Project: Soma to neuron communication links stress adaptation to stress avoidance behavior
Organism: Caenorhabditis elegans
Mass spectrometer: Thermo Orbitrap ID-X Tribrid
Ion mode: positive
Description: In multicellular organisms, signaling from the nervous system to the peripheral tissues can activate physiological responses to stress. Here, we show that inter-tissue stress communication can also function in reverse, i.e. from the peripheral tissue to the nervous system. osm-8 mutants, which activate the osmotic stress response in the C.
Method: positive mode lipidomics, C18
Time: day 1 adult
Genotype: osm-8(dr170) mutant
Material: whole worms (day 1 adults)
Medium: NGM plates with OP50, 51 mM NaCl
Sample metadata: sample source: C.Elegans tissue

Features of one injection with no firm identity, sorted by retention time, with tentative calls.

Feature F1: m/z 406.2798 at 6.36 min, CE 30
55.7503 300
88.1121 999 C5H14N+
97.0641 347 C6H9O+
127.4080 275
Result: Ion formula probably C20H40NO7+. This scan alone may not settle the call. (p = 0.81) The spectrum may be mixed.

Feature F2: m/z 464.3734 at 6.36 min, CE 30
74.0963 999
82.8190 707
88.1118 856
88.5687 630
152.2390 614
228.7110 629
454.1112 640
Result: Composition C28H50NO4+; not identified further. Some main peaks are unassigned, so the spectrum may be mixed. The spectrum may be mixed.

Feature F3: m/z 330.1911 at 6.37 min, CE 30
85.0756 444
88.1118 999 C5H14N+
155.8950 420
Result: Ion formula probably C16H28NO6+. This scan alone may not settle the call. (p = 0.83) The spectrum may be mixed.

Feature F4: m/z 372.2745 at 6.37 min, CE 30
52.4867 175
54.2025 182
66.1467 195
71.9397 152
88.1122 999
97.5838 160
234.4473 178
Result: Ion formula probably C20H38NO5+. This scan alone may not settle the call. Some main peaks are unassigned, so the spectrum may be mixed. The spectrum may be mixed.

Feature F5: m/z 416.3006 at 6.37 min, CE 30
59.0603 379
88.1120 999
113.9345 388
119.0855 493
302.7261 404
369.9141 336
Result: Ion formula probably C22H42NO6+. This scan alone may not settle the call. Some main peaks are unassigned, so the spectrum may be mixed. The spectrum may be mixed.

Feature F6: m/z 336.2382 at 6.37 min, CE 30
97.0645 883 C6H9O+
101.0600 863 C5H9O2+
104.9893 706
115.0762 910
123.0809 999 C8H11O+
256.2699 642
Result: Ion formula probably C16H34NO6+. (p = 0.88) The spectrum may be mixed.

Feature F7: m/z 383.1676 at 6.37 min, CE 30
57.0700 554 C4H9+
85.1009 586 C6H13+
95.0855 999 C7H11+
97.1009 611 C7H13+
109.0025 463
123.1173 619 C9H15+
137.0575 514 C6H10NaO2+
Result: Ion C17H28NaO8+, likely [M+Na]+ of C17H28O8; structure open. This ion alone may not settle the call. (p = 0.86) The spectrum may be mixed.

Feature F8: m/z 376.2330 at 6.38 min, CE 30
58.2643 230
64.8132 206
80.8189 228
88.1121 999 C5H14N+
99.0440 290 C5H7O2+
101.3170 208
115.0759 282 C6H11O2+
118.7584 244
127.3597 204
129.5424 200
Result: Ion formula probably C18H34NO7+. This scan alone may not settle the call. (p = 0.88)

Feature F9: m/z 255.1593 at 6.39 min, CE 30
109.1011 648 C8H13+
113.1197 587
195.1380 999 C12H19O2+ (loss of C2H4O2)
234.8310 515
Result: Ion formula probably C14H23O4+. This scan alone may not settle the call. (p = 0.83) The spectrum may be mixed.

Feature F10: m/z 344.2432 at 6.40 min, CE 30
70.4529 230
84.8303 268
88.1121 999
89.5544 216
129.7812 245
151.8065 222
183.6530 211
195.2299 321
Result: Ion formula probably C18H34NO5+. Some main peaks are unassigned, so the spectrum may be mixed. The spectrum may be mixed.

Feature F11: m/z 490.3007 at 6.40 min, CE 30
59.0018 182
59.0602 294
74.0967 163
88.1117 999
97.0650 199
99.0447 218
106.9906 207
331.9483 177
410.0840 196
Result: Small ions: 97.0650 C6H9O+, 88.1117 C5H14N+, 74.0967 C4H12N+, 59.0602 C2H7N2+. The spectrum may be mixed.

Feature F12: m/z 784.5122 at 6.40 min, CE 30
98.1208 47
184.0732 999 C5H15NO4P+
185.0775 50
211.8332 49
Result: A weak lead: PS 36:4, C42H74NO10P, [M+H]+. (p = 0.62)

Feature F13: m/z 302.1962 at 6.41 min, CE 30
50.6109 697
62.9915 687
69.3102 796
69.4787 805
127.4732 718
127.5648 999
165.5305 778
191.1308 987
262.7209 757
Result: Ion formula probably C15H28NO5+. Some main peaks are unassigned, so the spectrum may be mixed.

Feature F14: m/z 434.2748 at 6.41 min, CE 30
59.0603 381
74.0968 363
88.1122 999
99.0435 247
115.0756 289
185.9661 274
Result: Small ions: 115.0756 C6H11O2+, 99.0435 C5H7O2+, 88.1122 C5H14N+, 59.0603 C2H7N2+. The spectrum may be mixed.

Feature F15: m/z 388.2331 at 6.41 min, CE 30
59.0603 121
75.0117 129
88.1120 999 C5H14N+
93.1042 120
255.1651 127
Result: Ion formula probably C19H34NO7+. This ion alone may not settle the call. (p = 0.81) The spectrum may be mixed.
